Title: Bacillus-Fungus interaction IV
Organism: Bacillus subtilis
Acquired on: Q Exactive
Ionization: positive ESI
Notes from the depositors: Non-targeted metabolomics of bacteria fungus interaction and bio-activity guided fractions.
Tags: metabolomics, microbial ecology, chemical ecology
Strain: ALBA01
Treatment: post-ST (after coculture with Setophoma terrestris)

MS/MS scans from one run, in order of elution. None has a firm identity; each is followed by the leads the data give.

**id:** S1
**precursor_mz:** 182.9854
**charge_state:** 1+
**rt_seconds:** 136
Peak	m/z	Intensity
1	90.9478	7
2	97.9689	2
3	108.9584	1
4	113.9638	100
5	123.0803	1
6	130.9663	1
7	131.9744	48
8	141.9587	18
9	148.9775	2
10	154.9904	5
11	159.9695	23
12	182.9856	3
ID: Likely inorganic or metal-containing ion.

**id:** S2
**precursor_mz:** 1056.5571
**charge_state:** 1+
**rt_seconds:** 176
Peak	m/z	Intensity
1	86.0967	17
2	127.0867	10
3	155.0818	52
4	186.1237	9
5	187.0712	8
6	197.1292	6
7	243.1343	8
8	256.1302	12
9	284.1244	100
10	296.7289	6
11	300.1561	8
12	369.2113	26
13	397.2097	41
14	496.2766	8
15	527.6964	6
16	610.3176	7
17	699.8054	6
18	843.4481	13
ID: Small ions: 155.0818 C7H11N2O2+, 127.0867 C6H11N2O+, 86.0967 C5H12N+. Possible markers: 86.0967 (leucine or isoleucine immonium).

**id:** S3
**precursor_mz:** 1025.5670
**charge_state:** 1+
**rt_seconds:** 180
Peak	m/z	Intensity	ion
1	98.0601	22	C5H8NO+
2	120.0809	100	C8H10N+
3	126.0549	25	C6H8NO2+
4	148.0606	16	C5H10NO4+
5	167.1184	15	C9H15N2O+
6	195.1131	27	C10H15N2O2+
7	209.0923	17	C10H13N2O3+
8	217.1339	58	C13H17N2O+
9	245.1320	61
10	342.1816	65	C19H24N3O3+
11	355.1600	17
12	358.2142	18
13	427.2706	29
14	455.2659	40
15	472.2945	19
16	583.3239	55
17	781.4601	38
18	827.4305	75
ID: Tentative composition C50H77N10O13+.

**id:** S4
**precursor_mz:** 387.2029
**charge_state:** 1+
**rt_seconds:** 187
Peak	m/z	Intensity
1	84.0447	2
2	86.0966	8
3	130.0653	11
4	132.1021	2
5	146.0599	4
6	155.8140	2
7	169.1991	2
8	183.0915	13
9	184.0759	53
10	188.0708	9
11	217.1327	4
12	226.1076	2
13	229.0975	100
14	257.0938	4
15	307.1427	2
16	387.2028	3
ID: Candidate ion formulas, none certain: C20H27N4O4+, score 0.74. The first would be C20H26N4O4 as [M+H]+. If C20H27N4O4+: main product ions: 229.0975 C13H13N2O2+, 188.0708 C11H10NO2+, 184.0759 C12H10NO+, 183.0915 C12H11N2+, 130.0653 C9H8N+, 86.0966 C5H12N+.

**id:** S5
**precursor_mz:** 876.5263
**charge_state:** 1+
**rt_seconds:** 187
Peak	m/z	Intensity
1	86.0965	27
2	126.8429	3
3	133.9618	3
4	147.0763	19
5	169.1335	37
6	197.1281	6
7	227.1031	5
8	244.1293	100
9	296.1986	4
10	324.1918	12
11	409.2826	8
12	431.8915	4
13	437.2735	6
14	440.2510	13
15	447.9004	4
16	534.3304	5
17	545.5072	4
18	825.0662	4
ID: Small ions: 169.1335 C9H17N2O+, 147.0763 C5H11N2O3+, 86.0965 C5H12N+. Possible markers: 86.0965 (leucine or isoleucine immonium).

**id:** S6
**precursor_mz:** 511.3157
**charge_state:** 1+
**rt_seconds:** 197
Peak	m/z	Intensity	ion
1	86.0966	12	C5H12N+
2	116.0708	25	C5H10NO2+
3	158.1176	20	C8H16NO2+
4	183.1494	65	C10H19N2O+
5	186.1129	7	C9H16NO3+
6	211.1442	53	C11H19N2O2+
7	229.1555	6	C11H21N2O3+
8	263.0925	2
9	283.1657	100	C14H23N2O4+
10	326.2069	21	C16H28N3O4+
11	353.1674	2
12	368.2537	4	C19H34N3O4+
13	396.2502	7	C20H34N3O5+
14	412.2110	3
15	427.8020	2
ID: Ion C25H43N4O7+, likely [M+H]+ of C25H42N4O7; structure open. This ion alone may not settle the call.

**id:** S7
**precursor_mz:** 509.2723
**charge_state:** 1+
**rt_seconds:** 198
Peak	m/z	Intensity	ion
1	86.0967	2	C5H12N+
2	108.1053	1
3	129.1029	1
4	195.0734	2
5	229.1547	3	C11H21N2O3+
6	249.0624	1
7	249.0836	5
8	267.0903	1
9	281.1493	2
10	285.6852	1
11	294.1440	6
12	313.1525	20	C16H22N2NaO3+
13	335.1495	2
14	348.1525	6	C15H23N3NaO5+
15	409.2201	1
16	410.2053	51	C21H29N3NaO4+ (loss of C5H9NO)
17	495.5678	1
18	509.2737	100	C26H38N4NaO5+ (precursor)
ID: Tentative composition C26H38N4NaO5+. This ion alone may not settle the call.

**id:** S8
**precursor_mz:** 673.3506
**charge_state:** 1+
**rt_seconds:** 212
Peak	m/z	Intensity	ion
1	79.9615	1
2	86.0967	3	C5H12N+
3	120.0804	2	C8H10N+
4	153.9566	1
5	176.1952	2
6	229.1542	2	C11H21N2O3+
7	251.0514	2	C7H11N2O8+
8	334.1744	7	C15H25N3NaO4+
9	349.1738	3
10	402.2365	14
11	417.2119	3
12	448.2437	5
13	462.2341	4
14	475.2823	3
15	545.2943	19
16	628.3312	13	C30H47N5NaO8+ (loss of CH3NO)
17	656.3273	5	C31H47N5NaO9+ (loss of NH3)
18	673.3539	100	C31H50N6NaO9+ (precursor)
ID: Tentative composition C31H50N6NaO9+.

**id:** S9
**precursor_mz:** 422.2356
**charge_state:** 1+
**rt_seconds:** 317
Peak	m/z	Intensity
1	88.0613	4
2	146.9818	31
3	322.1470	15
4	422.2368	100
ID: Ion C18H39NaO7P+, likely [M+Na]+ of C18H39O7P; structure open. Likely class: Organic phosphoric acids and derivatives. The selected precursor is its M+1 isotope peak.

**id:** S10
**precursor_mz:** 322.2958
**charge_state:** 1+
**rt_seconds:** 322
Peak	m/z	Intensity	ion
1	83.0859	4
2	85.1012	21	C6H13+
3	89.0599	97
4	107.0706	11	C4H11O3+
5	133.0861	19
6	136.1412	5
7	150.0898	4
8	151.0967	100	C6H15O4+
9	159.8689	4
10	187.1160	5
11	202.0353	5
12	305.2689	13	C17H37O4+ (loss of NH3)
ID: Likely 2-[2-(2-undecoxyethoxy)ethoxy]ethanol, CCCCCCCCCCCOCCOCCOCCO or a close isomer (C17H36O4, [M+NH4]+). Likely class: Organooxygen compounds.
Structure candidates for C17H36O4 [M+NH4]+, most likely first: 0.70 2-[2-(2-undecoxyethoxy)ethoxy]ethanol, CCCCCCCCCCCOCCOCCOCCO; 0.30 something else

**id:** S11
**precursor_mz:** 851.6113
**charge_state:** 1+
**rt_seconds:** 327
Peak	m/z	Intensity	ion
1	81.0701	18	C6H9+
2	83.0858	13	C6H11+
3	84.0810	13	C5H10N+
4	85.1013	6	C6H13+
5	95.0857	22	C7H11+
6	97.1013	10	C7H13+
7	109.1013	17	C8H13+
8	111.1171	5	C8H15+
9	123.1167	9	C9H15+
10	129.1023	4
11	137.1327	4
12	151.1479	2
13	266.0790	2
14	283.1057	3
15	299.2579	5	C18H35O3+
16	301.1161	23	C9H22N2O7P+
17	551.5034	100	C35H67O4+
18	851.6063	7	C44H88N2O11P+ (precursor)
ID: [M+H]+ of C44H87N2O11P; a weak lead is CCCCCCCCCCCCCCCCC(=O)OCC(COP(=O)(O)OCC(O)COC(=O)C(N)CCCCN)OC(=O)CCCCCCCCCCCCCC or something close to it. Likely class: Glycerophospholipids.
Structure candidates for C44H87N2O11P [M+H]+, most likely first: 0.29 CCC(C)CCCCCCCCCCCCC(=O)OCC(COP(=O)(O)OCC(O)COC(=O)C(N)CCCCN)OC(=O)CCCCCCCCCCC(C)CC; 0.17 CCCCCCCCCCCCCCCC(=O)OCC(COP(=O)(O)OCC(O)COC(=O)C(N)CCCCN)OC(=O)CCCCCCCCCCCCCCC; 0.13 CCCCCCCCCCCCCCCCC(=O)OCC(COP(=O)(O)OCC(O)COC(=O)C(N)CCCCN)OC(=O)CCCCCCCCCCCCCC; 0.41 something else

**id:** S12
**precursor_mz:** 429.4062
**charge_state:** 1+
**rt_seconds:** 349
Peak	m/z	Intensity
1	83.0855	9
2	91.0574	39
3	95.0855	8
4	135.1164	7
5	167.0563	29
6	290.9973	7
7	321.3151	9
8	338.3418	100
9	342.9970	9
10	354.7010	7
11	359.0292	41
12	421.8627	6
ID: The ion is C25H53N2O3+. This scan alone may not settle the call.

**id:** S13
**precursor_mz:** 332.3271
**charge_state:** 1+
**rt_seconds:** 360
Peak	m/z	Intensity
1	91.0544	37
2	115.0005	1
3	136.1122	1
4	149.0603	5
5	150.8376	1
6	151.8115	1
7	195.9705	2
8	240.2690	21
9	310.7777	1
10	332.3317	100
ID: Small ions: 91.0544 C7H7+. Possible markers: 91.0544 (benzyl or tropylium). Candidate ion formulas, none certain: C18H42N3O2+, score 0.14.

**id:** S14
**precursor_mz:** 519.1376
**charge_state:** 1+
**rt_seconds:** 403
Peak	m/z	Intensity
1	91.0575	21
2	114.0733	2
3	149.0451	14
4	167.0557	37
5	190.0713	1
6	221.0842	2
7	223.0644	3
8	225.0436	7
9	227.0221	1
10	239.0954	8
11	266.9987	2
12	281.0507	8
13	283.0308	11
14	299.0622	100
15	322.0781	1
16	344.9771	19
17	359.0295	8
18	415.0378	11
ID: Likely siloxane background ion.

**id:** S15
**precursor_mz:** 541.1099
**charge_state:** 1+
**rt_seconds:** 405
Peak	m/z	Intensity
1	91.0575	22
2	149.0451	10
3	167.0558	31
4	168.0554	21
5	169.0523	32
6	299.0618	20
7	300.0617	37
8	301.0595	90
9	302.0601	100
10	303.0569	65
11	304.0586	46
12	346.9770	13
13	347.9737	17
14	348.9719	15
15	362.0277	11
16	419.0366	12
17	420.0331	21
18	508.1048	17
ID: Small ions: 168.0554 C10H6N3+.
